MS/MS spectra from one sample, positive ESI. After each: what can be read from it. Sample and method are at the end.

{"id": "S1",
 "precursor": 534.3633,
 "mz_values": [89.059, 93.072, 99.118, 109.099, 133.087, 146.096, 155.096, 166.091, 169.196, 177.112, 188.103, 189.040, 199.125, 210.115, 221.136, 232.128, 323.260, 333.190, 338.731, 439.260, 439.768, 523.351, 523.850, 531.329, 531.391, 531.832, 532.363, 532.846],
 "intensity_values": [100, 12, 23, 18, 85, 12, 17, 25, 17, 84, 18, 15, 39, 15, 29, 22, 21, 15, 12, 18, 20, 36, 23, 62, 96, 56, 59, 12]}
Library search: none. No formula scored well. Small ions: 146.096 C10H12N+, 89.059 C4H9O2+. Elutes at 377 s.

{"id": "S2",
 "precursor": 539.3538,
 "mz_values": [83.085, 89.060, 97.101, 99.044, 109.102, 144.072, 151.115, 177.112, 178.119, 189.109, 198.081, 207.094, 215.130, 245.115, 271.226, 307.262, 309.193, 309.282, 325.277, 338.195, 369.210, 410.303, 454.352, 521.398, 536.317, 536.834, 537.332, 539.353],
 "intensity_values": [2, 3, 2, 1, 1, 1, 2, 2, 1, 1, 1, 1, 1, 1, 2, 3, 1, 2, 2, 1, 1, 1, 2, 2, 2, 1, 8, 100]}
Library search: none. No formula scored well. Small ions: 99.044 C5H7O2+, 97.101 C7H13+, 89.060 C4H9O2+, 83.085 C6H11+. Elutes at 375 s.

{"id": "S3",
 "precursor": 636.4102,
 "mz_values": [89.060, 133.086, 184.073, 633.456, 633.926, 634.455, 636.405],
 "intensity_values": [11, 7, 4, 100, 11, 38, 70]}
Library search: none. No formula scored well. Small ions: 133.086 C6H13O3+, 89.060 C4H9O2+. Elutes at 401 s.

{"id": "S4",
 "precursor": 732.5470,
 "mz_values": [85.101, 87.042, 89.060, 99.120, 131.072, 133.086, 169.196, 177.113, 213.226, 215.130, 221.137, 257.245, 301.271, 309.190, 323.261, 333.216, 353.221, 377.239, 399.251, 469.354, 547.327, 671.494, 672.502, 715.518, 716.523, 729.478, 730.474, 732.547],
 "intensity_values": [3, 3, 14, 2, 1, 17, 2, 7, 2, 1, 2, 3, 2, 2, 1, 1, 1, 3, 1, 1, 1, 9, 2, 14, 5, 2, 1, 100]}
[M+NH4]+ of C36H74O13; a weak lead is CCCCCCCCCCCCOCCOCCOCCOCCOCCOCCOCCOCCOCCOCCOCCOCCO or something close to it. Class: Organooxygen compounds. Confidence 0.51. Elutes at 383 s.
Annotated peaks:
- m/z 85.101 C6H13+
- m/z 89.060 C4H9O2+
- m/z 133.086 C6H13O3+
- m/z 177.113 C8H17O4+
- m/z 309.190 C14H29O7+
- m/z 671.494 C34H71O12+ (loss of C2H7NO)
- m/z 715.518 C36H75O13+ (loss of NH3)
- m/z 732.547 precursor
Candidates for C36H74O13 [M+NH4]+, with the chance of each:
- CCCCCCCCCCCCOCCOCCOCCOCCOCCOCCOCCOCCOCCOCCOCCOCCO: 0.42
- none of these: 0.58

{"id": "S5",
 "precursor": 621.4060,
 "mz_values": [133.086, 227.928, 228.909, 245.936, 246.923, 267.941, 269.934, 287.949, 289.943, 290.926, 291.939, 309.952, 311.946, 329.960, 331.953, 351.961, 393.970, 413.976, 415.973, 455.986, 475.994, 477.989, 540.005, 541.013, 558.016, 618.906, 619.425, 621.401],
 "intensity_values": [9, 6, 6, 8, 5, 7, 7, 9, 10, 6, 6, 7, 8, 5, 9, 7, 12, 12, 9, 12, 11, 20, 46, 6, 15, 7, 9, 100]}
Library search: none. No formula scored well. Small ions: 133.086 C6H13O3+. Elutes at 411 s.

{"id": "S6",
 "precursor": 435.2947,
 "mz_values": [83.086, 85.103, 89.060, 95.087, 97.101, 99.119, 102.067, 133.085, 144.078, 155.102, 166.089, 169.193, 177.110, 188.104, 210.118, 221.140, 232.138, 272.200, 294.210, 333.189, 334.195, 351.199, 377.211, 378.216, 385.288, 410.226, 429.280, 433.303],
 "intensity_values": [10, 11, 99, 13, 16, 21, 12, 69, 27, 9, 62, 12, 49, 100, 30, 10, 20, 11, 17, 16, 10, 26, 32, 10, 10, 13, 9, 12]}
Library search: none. No formula scored well. Small ions: 97.101 C7H13+, 89.060 C4H9O2+, 83.086 C6H11+. Elutes at 381 s.

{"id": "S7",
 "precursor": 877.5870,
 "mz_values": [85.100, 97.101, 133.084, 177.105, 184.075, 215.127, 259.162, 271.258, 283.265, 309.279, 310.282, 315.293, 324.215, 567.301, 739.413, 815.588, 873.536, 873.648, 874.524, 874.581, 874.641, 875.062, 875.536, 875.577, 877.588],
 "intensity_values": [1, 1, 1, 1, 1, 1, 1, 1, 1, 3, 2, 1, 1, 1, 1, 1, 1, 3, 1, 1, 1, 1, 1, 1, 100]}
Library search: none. No formula scored well. Small ions: 97.101 C7H13+, 85.100 C6H13+. Elutes at 443 s.

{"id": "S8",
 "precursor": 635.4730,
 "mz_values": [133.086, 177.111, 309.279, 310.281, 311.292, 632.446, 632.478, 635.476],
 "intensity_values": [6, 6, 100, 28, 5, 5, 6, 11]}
[M+H]+ of C34H66O10; a weak lead is CCCCCCCCC=CCCCCCCCC(=O)OCCOCCOCCOCCOCCOCCOCCOCCO or something close to it. Confidence 0.54. Elutes at 449 s.
Annotated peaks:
- m/z 309.279 C20H37O2+
- m/z 635.476 precursor
Candidates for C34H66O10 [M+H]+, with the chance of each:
- CCCCCCCCC=CCCCCCCCC(=O)OCCOCCOCCOCCOCCOCCOCCOCCO: 0.54
- none of these: 0.46

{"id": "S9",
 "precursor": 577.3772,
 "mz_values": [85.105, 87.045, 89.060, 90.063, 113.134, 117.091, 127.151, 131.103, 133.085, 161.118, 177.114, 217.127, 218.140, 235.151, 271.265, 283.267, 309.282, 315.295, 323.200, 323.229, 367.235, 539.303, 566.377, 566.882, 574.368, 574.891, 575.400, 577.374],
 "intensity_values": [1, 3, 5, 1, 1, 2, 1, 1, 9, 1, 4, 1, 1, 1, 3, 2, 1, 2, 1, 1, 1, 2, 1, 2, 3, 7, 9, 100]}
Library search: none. No formula scored well. Small ions: 117.091 C6H13O2+, 89.060 C4H9O2+. Elutes at 413 s.

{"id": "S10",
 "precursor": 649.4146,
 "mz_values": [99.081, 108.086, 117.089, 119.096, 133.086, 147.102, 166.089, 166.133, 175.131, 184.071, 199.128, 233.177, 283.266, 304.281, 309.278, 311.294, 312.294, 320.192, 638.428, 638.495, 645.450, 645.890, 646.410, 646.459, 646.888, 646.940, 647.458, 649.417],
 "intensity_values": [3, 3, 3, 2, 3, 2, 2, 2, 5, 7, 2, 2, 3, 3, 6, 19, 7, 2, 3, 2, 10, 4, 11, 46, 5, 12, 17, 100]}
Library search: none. No formula scored well. Small ions: 133.086 C6H13O3+, 99.081 C6H11O+. Elutes at 460 s.

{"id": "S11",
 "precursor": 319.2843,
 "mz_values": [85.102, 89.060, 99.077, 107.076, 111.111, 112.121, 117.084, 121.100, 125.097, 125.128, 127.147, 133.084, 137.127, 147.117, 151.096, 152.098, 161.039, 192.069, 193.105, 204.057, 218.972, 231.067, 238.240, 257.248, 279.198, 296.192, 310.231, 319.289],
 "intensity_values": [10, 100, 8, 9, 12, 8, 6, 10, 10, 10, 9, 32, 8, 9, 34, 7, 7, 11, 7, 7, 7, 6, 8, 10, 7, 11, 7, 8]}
[M+H]+ of C18H38O4; a weak lead is Triethylene Glycol Monododecyl Ether, CCCCCCCCCCCCOCCOCCOCCO or something close to it. Class: Organooxygen compounds. Confidence 0.58. Elutes at 390 s.
Annotated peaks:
- m/z 85.102 C6H13+
- m/z 125.097 C8H13O+ (loss of C10H26O3)
- m/z 147.117 C11H15+ (loss of C7H24O4)
- m/z 151.096 C6H15O4+ (loss of C12H24)
- m/z 257.248 C16H33O2+ (loss of C2H6O2)
Candidates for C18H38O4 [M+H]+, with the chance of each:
- Triethylene Glycol Monododecyl Ether, CCCCCCCCCCCCOCCOCCOCCO: 0.22
- none of these: 0.78

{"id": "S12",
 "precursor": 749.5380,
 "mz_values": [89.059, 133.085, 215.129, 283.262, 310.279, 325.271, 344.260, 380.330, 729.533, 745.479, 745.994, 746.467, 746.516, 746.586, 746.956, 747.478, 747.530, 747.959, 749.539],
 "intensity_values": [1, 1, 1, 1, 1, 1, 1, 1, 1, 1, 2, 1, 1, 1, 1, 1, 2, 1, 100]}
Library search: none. No formula scored well. Precursor loses HF to 729.533. Small ions: 89.059 C4H9O2+. Elutes at 439 s.

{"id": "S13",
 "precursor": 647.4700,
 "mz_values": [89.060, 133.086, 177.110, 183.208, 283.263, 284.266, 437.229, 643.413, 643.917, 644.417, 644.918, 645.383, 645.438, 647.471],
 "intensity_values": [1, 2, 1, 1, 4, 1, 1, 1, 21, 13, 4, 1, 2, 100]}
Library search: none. No formula scored well. Small ions: 133.086 C6H13O3+, 89.060 C4H9O2+. Elutes at 411 s.

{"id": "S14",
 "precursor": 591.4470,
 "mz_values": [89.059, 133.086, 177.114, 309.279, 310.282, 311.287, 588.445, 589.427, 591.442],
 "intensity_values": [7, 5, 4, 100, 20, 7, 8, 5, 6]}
C32H63O9+; most likely C32H62O9 as [M+H]+. No structure assigned. Class: Fatty Acyls. Confidence 0.83. Elutes at 451 s.
Annotated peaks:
- m/z 309.279 C20H37O2+
- m/z 591.442 precursor
Candidates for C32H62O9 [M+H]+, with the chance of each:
- CCCCCCCCC=CCCCCCCCC(=O)OCCOCCOCCOCCOCCOCCOCCO (in silico): 0.18
- none of these: 0.82

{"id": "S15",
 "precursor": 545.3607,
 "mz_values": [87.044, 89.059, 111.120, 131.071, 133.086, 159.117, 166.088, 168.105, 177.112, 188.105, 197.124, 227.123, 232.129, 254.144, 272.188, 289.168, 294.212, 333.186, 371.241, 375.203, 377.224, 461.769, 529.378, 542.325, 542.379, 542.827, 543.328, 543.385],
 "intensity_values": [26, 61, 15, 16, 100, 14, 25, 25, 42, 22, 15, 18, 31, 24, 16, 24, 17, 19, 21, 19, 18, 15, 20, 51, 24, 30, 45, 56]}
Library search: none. No formula scored well. Small ions: 159.117 C12H15+, 133.086 C6H13O3+, 89.059 C4H9O2+, 87.044 C4H7O2+. Elutes at 378 s.

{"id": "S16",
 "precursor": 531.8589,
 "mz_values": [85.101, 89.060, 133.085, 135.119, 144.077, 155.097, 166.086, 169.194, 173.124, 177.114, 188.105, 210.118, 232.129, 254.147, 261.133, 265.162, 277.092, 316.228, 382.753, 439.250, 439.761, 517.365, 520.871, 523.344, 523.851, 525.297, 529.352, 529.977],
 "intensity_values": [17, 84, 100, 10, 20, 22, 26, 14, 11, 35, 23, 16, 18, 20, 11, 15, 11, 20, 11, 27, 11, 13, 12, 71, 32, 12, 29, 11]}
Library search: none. No formula scored well. Small ions: 89.060 C4H9O2+, 85.101 C6H13+. Elutes at 378 s.

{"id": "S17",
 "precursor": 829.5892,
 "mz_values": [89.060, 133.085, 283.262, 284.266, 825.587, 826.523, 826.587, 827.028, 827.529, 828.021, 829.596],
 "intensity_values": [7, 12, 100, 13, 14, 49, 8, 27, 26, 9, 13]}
Ion formula probably C42H85O15+. Another ion of the same compound would help confirm this. Much of the strong signal is not assigned to this ion. Elutes at 437 s.

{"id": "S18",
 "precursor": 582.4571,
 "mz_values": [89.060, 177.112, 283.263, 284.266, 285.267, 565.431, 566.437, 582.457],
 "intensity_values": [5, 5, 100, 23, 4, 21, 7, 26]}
[M+NH4]+ of C30H60O9; probably CCCCCCCCCCCCCCCC(=O)OCCOCCOCCOCCOCCOCCOCCO or a near isomer. Class: Fatty Acyls. Confidence 0.74. Elutes at 444 s.
Annotated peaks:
- m/z 89.060 C4H9O2+
- m/z 177.112 C8H17O4+
- m/z 283.263 C18H35O2+
- m/z 565.431 C30H61O9+ (loss of NH3)
- m/z 582.457 precursor
Candidates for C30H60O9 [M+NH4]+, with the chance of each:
- CCCCCCCCCCCCCCCC(=O)OCCOCCOCCOCCOCCOCCOCCO: 0.74
- none of these: 0.26

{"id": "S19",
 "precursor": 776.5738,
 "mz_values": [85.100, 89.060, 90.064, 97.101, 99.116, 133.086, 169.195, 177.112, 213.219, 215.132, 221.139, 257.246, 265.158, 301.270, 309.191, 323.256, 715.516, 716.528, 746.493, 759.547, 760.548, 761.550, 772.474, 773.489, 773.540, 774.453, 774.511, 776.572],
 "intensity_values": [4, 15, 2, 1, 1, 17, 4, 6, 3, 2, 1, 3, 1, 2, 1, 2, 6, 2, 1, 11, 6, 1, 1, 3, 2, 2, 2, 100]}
C38H82NO14+; most likely C38H78O14 as [M+NH4]+. No structure assigned. Confidence 0.72. Elutes at 382 s.
Annotated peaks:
- m/z 85.100 C6H13+
- m/z 89.060 C4H9O2+
- m/z 97.101 C7H13+
- m/z 99.116 C7H15+
- m/z 133.086 C6H13O3+
- m/z 169.195 C12H25+
- m/z 177.112 C8H17O4+
- m/z 257.246 C16H33O2+
- m/z 265.158 C19H21O+
- m/z 309.191 C14H29O7+
- m/z 759.547 C38H79O14+ (loss of NH3)
- m/z 776.572 precursor
Candidates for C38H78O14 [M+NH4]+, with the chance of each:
- CCCCCCCCCCCCOCCOCCOCCOCCOCCOCCOCCOCCOCCOCCOCCOCCOCCO: 0.51
- none of these: 0.49
